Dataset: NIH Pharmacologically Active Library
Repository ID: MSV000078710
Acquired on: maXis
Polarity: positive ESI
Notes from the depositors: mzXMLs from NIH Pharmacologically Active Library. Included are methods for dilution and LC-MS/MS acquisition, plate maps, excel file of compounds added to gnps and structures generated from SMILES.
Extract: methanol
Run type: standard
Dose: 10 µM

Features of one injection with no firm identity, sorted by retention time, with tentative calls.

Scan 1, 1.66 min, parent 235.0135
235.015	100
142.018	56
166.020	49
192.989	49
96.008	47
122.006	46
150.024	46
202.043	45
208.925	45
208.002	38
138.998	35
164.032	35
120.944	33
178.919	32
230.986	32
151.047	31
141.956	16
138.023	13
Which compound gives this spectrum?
[M+H]+ of C8H5F3N2OS; best candidate, uncertain: Riluzole, Nc1nc2ccc(OC(F)(F)F)cc2s1.

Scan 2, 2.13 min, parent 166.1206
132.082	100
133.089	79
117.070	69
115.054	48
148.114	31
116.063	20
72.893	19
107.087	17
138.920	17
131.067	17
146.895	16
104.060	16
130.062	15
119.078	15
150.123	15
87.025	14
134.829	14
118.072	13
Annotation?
Best ion formula, uncertain: C10H16NO+. Some main peaks are unassigned, so the spectrum may be mixed.

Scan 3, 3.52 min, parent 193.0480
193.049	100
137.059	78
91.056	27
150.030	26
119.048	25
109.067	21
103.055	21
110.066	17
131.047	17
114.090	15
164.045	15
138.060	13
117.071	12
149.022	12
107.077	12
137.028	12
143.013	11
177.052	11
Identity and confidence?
Best ion formula, uncertain: C10H9O4+.

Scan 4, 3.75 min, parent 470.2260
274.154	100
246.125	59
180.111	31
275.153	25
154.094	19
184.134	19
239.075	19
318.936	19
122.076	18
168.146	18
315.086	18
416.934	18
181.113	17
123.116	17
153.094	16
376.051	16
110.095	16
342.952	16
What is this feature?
[M+H]+ of C25H32ClN5O2; best candidate, uncertain: nefazodone, CCc1nn(CCCN2CCN(c3cccc(Cl)c3)CC2)c(=O)n1CCOc1ccccc1.
Peak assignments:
315.086: C17H16ClN2O2+ (loss of C8H17N3)
184.134: C10H18NO2+
180.111: C9H14N3O+
123.116: C9H15+
110.095: C7H12N+
Ranked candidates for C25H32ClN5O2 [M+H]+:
nefazodone, CCc1nn(CCCN2CCN(c3cccc(Cl)c3)CC2)c(=O)n1CCOc1ccccc1, p=0.56
other, p=0.44

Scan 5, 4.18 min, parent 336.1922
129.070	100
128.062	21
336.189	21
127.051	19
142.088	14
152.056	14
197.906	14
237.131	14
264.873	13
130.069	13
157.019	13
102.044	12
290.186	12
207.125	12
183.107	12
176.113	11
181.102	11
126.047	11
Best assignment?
Tentatively O=C(O)C1CCCN(CCC=C(c2ccccc2)c2ccccc2)C1 or a related isomer (C22H25NO2, [M+H]+).

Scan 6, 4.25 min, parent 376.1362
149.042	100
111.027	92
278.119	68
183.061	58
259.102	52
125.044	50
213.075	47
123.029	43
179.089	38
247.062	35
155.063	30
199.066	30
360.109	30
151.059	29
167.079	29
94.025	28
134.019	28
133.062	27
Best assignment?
[M+H]+ of C20H25NO2S2, probably Tiagabine, Cc1ccsc1C(=CCCN1CCCC(C(=O)O)C1)c1sccc1C.
Peak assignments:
360.109: C19H22NO2S2+ (loss of CH4)
278.119: C15H20NO2S+ (piece *C(=CCCN1CCCC(C(=O)O)C1)c1sccc1C)
247.062: C14H15S2+ (piece *CCC=C(c1sccc1C)c1sccc1C)
213.075: C11H17S2+ (loss of C9H9NO2)
179.089: C11H15S+ (loss of C9H11NO2S)
149.042: C9H9S+
123.029: C4H11S2+
111.027: C6H7S+
Ranked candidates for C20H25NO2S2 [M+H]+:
Tiagabine, Cc1ccsc1C(=CCCN1CCCC(C(=O)O)C1)c1sccc1C, p=0.78
Cc1ccc(C(=CCCN2CCCC(C(=O)O)C2)c2ccc(C)s2)s1, p=0.05
Cc1csc(C(=CCCN2CCCC(C(=O)O)C2)c2cc(C)cs2)c1, p=0.03
other, p=0.14

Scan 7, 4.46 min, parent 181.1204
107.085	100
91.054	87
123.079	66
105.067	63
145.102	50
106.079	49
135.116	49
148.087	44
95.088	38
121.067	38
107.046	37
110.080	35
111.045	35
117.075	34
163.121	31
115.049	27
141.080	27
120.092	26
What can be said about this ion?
Best ion formula, uncertain: C11H17O2+.
Peak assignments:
145.102: C11H13+ (loss of 2 H2O)
135.116: C10H15+ (loss of CH2O2)
123.079: C8H11O+ (loss of C3H6O)
111.045: C6H7O2+ (loss of C5H10)
107.085: C8H11+ (loss of C3H6O2)
91.054: C7H7+ (loss of C4H10O2)
Ranked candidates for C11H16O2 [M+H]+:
Myrtenyl formate, CC1(C)C2CC=C(COC=O)C1C2, p=0.13
other, p=0.87

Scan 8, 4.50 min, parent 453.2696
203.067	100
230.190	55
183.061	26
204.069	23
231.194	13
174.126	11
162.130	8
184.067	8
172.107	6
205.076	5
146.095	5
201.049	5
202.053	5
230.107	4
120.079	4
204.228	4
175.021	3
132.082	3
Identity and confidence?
C28H35F2N2O+; most likely C28H34F2N2O as [M+H]+. No structure assigned.
Peak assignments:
203.067: C13H9F2+
201.049: C13H7F2+
162.130: C8H17FNO+
146.095: C10H12N+
Ranked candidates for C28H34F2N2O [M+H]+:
CN(CCCc1ccccc1)CCN(C)CCOC(c1ccc(F)cc1)c1ccc(F)cc1, p=0.32
C=CC=C(C=C)CCCN1CCN(CCOC(c2ccc(F)cc2)c2ccc(F)cc2)CC1, p=0.10
other, p=0.58
